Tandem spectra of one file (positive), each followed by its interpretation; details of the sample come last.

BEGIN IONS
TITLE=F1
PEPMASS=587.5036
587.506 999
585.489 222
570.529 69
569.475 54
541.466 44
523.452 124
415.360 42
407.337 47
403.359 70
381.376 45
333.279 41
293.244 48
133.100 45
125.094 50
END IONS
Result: Low-mass fragments fit 133.100 C10H13+. Observed at 819 s.

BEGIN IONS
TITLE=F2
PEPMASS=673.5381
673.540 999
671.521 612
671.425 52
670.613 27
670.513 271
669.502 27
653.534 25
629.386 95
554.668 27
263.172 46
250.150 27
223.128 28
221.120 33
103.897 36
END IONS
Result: Ion formula probably C42H73O6+. This scan alone may not settle the call. Observed at 819 s.

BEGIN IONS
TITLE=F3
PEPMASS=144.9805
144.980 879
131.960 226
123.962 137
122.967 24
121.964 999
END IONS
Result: Reads as inorganic or metal-containing ion. Observed at 820 s.

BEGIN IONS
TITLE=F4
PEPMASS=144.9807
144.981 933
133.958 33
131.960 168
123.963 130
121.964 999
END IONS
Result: Reads as inorganic or metal-containing ion. Observed at 821 s.

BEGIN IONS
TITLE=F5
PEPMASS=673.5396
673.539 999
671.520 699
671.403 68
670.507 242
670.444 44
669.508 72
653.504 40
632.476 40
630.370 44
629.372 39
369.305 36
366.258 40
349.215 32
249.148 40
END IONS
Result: Ion formula probably C42H73O6+. Observed at 822 s.

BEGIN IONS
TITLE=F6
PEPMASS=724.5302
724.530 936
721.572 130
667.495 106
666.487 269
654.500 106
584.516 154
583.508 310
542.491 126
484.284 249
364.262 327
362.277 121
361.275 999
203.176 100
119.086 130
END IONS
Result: Losses from the precursor: C2H8NO4P to 583.508. Observed at 823 s.

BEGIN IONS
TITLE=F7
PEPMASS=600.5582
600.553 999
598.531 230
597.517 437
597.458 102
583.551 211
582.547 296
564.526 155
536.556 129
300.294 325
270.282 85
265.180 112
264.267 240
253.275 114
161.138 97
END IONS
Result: Ion formula probably C36H74NO5+. This scan alone may not settle the call. Observed at 824 s.

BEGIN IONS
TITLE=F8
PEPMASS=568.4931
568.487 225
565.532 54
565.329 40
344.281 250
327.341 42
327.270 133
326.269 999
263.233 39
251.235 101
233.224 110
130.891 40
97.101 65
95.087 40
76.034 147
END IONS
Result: Likely NAGly 15:0/17:0, CCCCCCCCCCCCCCC(=O)OC(CCCCCCCC)CCCCCCCC(=O)NCC(=O)O or a close isomer (C34H65NO5, [M+H]+). This scan alone may not settle the call. Observed at 825 s.
Peak assignments: 97.101: C7H13+ | 251.235: C17H31O+ | 326.269: C19H36NO3+ | 568.487: C34H66NO5+ (precursor)
Possible structures for C34H65NO5 [M+H]+ (probability): 2-(9-undecanoyloxyhenicosanoylamino)acetic acid, CCCCCCCCCCCCC(CCCCCCCC(=O)NCC(=O)O)OC(=O)CCCCCCCCCC 0.06 | CC(C)CCCCCCCCCCCC(=O)OC(CCCCCCCCCCCC(C)C)CC(=O)NCC(=O)O 0.06 | 2-(7-icosanoyloxydodecanoylamino)acetic acid, CCCCCCCCCCCCCCCCCCCC(=O)OC(CCCCC)CCCCCC(=O)NCC(=O)O 0.05 | 2-(8-hexadecanoyloxyhexadecanoylamino)acetic acid, CCCCCCCCCCCCCCCC(=O)OC(CCCCCCCC)CCCCCCC(=O)NCC(=O)O 0.04 | NAGly 15:0/17:0, CCCCCCCCCCCCCCC(=O)OC(CCCCCCCC)CCCCCCCC(=O)NCC(=O)O 0.04 | something else 0.75

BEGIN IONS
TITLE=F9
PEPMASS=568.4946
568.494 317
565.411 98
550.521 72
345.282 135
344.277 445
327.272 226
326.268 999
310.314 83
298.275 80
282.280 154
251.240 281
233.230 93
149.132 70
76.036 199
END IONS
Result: Tentatively NAGly 15:0/17:0, CCCCCCCCCCCCCCC(=O)OC(CCCCCCCC)CCCCCCCC(=O)NCC(=O)O or a related isomer (C34H65NO5, [M+H]+). This scan alone may not settle the call. Observed at 827 s.
Peak assignments: 149.132: C11H17+ | 326.268: C19H36NO3+ | 344.277: C19H38NO4+ | 568.494: C34H66NO5+ (precursor)
Possible structures for C34H65NO5 [M+H]+ (probability): 2-(9-undecanoyloxyhenicosanoylamino)acetic acid, CCCCCCCCCCCCC(CCCCCCCC(=O)NCC(=O)O)OC(=O)CCCCCCCCCC 0.06 | CC(C)CCCCCCCCCCCC(=O)OC(CCCCCCCCCCCC(C)C)CC(=O)NCC(=O)O 0.06 | 2-(7-icosanoyloxydodecanoylamino)acetic acid, CCCCCCCCCCCCCCCCCCCC(=O)OC(CCCCC)CCCCCC(=O)NCC(=O)O 0.05 | 2-(8-hexadecanoyloxyhexadecanoylamino)acetic acid, CCCCCCCCCCCCCCCC(=O)OC(CCCCCCCC)CCCCCCC(=O)NCC(=O)O 0.04 | NAGly 15:0/17:0, CCCCCCCCCCCCCCC(=O)OC(CCCCCCCC)CCCCCCCC(=O)NCC(=O)O 0.04 | something else 0.75

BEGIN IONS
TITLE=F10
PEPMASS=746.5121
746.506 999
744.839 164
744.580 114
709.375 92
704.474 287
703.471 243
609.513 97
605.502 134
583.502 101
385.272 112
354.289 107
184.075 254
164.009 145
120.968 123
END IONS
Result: A weak lead: PE 38:6, C43H74NO8P, [M+H-H2O]+. Observed at 829 s.

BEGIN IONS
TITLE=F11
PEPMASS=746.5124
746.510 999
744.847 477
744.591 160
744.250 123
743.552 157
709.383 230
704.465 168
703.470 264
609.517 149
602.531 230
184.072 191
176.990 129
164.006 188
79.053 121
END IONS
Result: Ion formula probably C43H73NO7P+. Observed at 830 s.

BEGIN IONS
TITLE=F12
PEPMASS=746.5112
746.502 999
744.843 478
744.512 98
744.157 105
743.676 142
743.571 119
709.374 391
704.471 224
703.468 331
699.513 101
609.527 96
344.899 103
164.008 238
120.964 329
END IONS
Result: Ion formula probably C41H74NNaO7P+. This scan alone may not settle the call. Observed at 831 s.

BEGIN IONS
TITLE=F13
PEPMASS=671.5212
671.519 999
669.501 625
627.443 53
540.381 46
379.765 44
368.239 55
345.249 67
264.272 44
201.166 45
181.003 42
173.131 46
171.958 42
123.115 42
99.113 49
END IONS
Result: Ion formula probably C40H72NaO6+. Observed at 833 s.

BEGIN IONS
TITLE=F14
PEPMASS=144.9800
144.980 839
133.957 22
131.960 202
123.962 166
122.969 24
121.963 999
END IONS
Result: Reads as inorganic or metal-containing ion. Observed at 833 s.

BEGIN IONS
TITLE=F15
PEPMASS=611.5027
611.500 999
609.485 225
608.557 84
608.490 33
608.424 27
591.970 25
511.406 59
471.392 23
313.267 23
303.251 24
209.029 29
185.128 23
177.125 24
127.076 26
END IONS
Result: Ion formula probably C40H67O4+. This scan alone may not settle the call. Observed at 834 s.

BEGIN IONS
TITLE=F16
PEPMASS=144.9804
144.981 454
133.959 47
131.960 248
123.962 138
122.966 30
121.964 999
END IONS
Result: Reads as inorganic or metal-containing ion. Observed at 834 s.

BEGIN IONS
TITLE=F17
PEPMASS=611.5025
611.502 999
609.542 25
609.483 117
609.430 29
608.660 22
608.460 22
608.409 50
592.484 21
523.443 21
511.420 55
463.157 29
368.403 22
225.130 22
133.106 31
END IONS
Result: Ion formula probably C40H67O4+. This scan alone may not settle the call. Observed at 835 s.

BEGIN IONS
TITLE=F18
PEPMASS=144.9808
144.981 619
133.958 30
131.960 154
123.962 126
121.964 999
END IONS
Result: Reads as inorganic or metal-containing ion. Observed at 835 s.

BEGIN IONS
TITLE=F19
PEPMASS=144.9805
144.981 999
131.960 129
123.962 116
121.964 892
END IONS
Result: Reads as inorganic or metal-containing ion. Observed at 836 s.

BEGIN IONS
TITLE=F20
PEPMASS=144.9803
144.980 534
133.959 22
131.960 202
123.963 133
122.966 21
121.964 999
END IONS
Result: Reads as inorganic or metal-containing ion. Observed at 837 s.

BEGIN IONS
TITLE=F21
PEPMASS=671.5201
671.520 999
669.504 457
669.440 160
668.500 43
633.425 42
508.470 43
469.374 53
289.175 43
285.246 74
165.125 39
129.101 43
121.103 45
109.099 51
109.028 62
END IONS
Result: Low-mass fragments fit 129.101 C6H13N2O+, 109.028 C6H5O2+. Observed at 837 s.

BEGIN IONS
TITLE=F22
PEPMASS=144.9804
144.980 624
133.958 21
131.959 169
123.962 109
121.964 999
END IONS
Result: Reads as inorganic or metal-containing ion. Observed at 838 s.

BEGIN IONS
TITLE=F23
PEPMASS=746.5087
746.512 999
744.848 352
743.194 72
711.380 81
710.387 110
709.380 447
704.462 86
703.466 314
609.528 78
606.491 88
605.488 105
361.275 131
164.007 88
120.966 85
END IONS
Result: Losses from the precursor: C2H8NO4P to 605.488. Observed at 841 s.

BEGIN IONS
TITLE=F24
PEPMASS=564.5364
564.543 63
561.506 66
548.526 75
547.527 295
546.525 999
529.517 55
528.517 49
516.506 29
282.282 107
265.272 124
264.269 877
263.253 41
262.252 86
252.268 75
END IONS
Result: The ion is C36H70NO3+. This scan alone may not settle the call. Observed at 841 s.

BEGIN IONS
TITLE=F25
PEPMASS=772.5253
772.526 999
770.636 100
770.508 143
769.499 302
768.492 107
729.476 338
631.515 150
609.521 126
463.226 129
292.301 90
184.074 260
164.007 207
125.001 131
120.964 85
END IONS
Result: Ion formula probably C43H76NNaO7P+. This ion alone may not settle the call. Observed at 844 s.

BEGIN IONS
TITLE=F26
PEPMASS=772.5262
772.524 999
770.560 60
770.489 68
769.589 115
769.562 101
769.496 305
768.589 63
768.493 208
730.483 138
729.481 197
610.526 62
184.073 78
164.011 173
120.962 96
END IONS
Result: Ion formula probably C43H76NNaO7P+. This ion alone may not settle the call. Observed at 845 s.

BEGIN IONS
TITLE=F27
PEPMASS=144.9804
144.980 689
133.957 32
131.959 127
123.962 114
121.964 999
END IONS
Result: Reads as inorganic or metal-containing ion. Observed at 845 s.

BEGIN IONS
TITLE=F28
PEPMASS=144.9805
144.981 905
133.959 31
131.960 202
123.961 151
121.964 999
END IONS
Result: Reads as inorganic or metal-containing ion. Observed at 846 s.

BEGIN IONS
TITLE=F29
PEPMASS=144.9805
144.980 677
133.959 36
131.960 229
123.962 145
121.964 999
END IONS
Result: Reads as inorganic or metal-containing ion. Observed at 847 s.

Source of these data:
Source: Mus musculus
MS platform: maXis
Study design: Fecal metabolomics of mice on high-fat or normal chow diet across NAFLD, NASH and HCC models, including knockouts of immune genes (Iga, Cd8a, Rag1) and antibiotic treatment. The design compares immune-deficient mice with wild-type controls and diets.
Treatment: high-fat diet
Extract: ethanol-water (9:1)
Genotype: Iga knockout
Health: NASH, HCC, no IgA
Method: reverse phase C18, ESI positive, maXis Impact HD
Strain: C57Bl/6
Time: 11 months
Antibiotics: none
Material: feces
Project: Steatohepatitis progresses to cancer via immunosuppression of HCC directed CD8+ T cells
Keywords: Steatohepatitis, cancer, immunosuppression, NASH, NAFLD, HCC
